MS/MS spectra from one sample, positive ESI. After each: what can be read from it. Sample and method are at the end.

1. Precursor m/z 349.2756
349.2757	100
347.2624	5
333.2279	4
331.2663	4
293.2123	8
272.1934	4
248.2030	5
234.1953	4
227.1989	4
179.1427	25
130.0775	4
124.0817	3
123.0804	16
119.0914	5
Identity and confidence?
Losses from the precursor: H2O to 331.2663. Composition C22H37O3+; not identified further. This scan alone may not settle the call. Eluted at 6.5 min.

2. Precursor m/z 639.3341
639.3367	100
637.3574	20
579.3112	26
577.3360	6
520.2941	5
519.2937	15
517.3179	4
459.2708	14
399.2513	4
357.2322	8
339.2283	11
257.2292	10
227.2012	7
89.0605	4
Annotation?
Losses from the precursor: C6H12O6 to 459.2708. Best ion formula, uncertain: C31H52NaO12+. This scan alone may not settle the call. Eluted at 6.5 min.

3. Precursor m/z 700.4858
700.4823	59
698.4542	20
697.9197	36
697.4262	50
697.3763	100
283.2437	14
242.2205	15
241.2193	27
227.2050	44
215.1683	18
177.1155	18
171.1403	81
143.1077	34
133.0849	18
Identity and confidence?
Small ions: 143.1077 C8H15O2+. Formula: undetermined. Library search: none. Eluted at 6.5 min.

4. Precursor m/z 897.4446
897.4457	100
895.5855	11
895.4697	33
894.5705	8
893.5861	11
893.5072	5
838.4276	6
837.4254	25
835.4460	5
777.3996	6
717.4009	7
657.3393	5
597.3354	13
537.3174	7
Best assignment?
Losses from the precursor: C2H4O2 to 837.4254. Best ion formula, uncertain: C43H70NaO18+. This scan alone may not settle the call. Eluted at 6.6 min.

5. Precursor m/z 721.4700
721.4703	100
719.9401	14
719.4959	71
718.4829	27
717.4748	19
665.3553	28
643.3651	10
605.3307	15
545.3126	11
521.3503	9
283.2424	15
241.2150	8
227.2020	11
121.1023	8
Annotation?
Small ions: 121.1023 C9H13+. Formula: undetermined. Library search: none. Eluted at 6.6 min.

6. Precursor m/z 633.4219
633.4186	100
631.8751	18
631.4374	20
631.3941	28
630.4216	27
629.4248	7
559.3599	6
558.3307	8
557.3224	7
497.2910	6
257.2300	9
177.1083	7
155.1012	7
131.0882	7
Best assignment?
Formula: undetermined. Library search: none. Eluted at 6.6 min.

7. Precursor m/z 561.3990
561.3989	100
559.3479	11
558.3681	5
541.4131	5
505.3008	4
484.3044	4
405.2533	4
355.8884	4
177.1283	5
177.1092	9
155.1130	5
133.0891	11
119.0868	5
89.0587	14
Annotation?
Best ion formula, uncertain: C28H58NaO9+. This scan alone may not settle the call. Eluted at 6.6 min.

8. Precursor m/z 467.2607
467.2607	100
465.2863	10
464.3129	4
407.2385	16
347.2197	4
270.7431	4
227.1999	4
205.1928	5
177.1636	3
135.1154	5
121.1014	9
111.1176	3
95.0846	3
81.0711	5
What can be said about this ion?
Small ions: 121.1014 C9H13+, 111.1176 C8H15+. Formula: undetermined. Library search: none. Eluted at 6.6 min.

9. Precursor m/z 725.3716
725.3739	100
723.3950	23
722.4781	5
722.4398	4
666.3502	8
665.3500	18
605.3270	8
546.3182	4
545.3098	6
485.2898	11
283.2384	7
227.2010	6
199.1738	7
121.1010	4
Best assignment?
Losses from the precursor: C6H12O6 to 545.3098. Best ion formula, uncertain: C35H58NaO14+. This scan alone may not settle the call. Eluted at 6.6 min.

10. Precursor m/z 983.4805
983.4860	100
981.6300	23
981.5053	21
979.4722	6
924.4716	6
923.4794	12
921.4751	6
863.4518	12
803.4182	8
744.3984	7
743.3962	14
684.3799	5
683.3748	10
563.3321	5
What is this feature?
Losses from the precursor: C6H12O6 to 803.4182. Best ion formula, uncertain: C47H76NaO20+. This scan alone may not settle the call. Eluted at 6.6 min.

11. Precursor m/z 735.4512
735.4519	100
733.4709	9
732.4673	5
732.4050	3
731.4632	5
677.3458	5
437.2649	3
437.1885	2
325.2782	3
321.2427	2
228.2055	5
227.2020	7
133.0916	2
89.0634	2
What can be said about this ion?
Best ion formula, uncertain: C35H68NaO14+. This ion alone may not settle the call. Eluted at 6.6 min.

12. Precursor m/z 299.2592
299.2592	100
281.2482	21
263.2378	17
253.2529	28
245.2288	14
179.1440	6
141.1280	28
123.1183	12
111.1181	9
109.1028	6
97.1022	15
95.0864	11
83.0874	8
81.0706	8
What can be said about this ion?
Losses from the precursor: 3 H2O to 245.2288. Likely formula C18H34O3 ([M+H]+, ion C18H35O3+). Class: Fatty Acyls. Eluted at 6.6 min.
Ranked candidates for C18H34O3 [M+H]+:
10-Oxooctadecanoic acid, CCCCCCCCC(=O)CCCCCCCCC(=O)O: 26%
FA 18:1+1O, CCCCCCCCC1OC1CCCCCCCC(=O)O: 5%
something else: 69%

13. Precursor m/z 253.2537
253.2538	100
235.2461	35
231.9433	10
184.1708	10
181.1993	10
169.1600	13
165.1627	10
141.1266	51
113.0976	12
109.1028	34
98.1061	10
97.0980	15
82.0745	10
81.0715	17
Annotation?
Composition C17H33O+; not identified further. This scan alone may not settle the call. Eluted at 6.6 min.

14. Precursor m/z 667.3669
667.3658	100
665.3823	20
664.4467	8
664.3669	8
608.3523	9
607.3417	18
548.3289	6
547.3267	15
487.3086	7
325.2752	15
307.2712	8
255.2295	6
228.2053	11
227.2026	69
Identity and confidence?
Formula: undetermined. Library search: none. Eluted at 6.7 min.

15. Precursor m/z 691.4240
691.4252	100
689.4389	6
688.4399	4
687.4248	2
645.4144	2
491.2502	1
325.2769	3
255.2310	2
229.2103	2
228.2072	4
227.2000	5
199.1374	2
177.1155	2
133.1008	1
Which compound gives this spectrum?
Best ion formula, uncertain: C33H64NaO13+. This ion alone may not settle the call. Eluted at 6.7 min.

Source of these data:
Organism: Homo sapiens
Acquired on: maXis
Study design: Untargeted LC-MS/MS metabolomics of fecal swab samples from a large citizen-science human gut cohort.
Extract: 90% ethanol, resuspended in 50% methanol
Material: feces
Clinical group: healthy
Project: AmericanGut3K dataset
